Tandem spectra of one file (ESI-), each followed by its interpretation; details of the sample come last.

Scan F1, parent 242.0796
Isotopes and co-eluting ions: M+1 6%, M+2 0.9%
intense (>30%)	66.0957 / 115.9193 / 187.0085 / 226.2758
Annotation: Tentative composition C7H17NO6P-. Some main peaks are unassigned, so the spectrum may be mixed. Retention 636 s. CE 40.

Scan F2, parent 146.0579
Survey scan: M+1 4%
intense (>30%)	83.0766 / 85.0417 [C3H5N2O- (loss of CH3NO2)] / 110.0366 [C4H4N3O- (loss of 2 H2O)] / 128.0473 [C4H6N3O2- (loss of H2O)] / 129.0309 [C4H5N2O3- (loss of NH3)] / 146.0582 [C4H8N3O3- (precursor)]
Annotation: Ion C4H8N3O3-, likely [M-H]- of C4H9N3O3; structure open. Class: Carboxylic acids and derivatives. Estimated probability 0.84. Retention 664 s. CE 40.

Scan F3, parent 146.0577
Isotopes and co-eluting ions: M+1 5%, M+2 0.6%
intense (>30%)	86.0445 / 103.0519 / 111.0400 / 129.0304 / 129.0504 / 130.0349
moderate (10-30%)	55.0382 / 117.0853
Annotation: Mass differences fit HNCO to 103.0519. Retention 673 s. CE 40.

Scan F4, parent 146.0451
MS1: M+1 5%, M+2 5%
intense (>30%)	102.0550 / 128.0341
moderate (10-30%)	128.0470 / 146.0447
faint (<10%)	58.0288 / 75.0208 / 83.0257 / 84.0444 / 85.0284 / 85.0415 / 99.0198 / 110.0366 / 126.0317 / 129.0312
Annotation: Mass differences fit H2O to 128.0341, CO2 to 102.0550. Retention 680 s. CE 40.

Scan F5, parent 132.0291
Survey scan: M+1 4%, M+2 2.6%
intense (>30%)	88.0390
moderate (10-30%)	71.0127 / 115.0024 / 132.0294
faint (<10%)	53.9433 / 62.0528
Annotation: Mass differences fit NH3 to 115.0024, CO2 to 88.0390. Retention 692 s. CE 40.

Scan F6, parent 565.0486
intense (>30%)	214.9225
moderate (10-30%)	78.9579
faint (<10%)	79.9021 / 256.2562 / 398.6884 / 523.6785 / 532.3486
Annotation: Likely inorganic or metal-containing ion. Estimated probability 0.65. Retention 789 s. CE 40.

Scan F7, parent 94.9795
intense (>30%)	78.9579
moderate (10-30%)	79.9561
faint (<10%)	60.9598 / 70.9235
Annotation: Likely inorganic or metal-containing ion. Estimated probability 0.65. Retention 1009 s. CE 40.

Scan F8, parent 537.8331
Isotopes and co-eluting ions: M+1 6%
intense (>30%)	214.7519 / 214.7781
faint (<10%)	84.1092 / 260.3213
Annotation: Likely inorganic or metal-containing ion. Estimated probability 0.65. Retention 1478 s. CE 40.

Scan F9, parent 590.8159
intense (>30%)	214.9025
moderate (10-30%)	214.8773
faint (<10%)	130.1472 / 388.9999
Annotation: Likely inorganic or metal-containing ion. Estimated probability 0.65. Retention 1493 s. CE 40.

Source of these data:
Mass spectrometer: Thermo Q Exactive Orbitrap
Sample metadata: material: DMEM with 10% fetal bovine serum; run type: medium control; chromatography: HILIC; SeQuant ZIC-pHILIC 5um polymer, 150x2.1mm; group: DON
Title: Identifying a tryptophan derivative in hydrogen peroxide-treated cell culture medium
Accession: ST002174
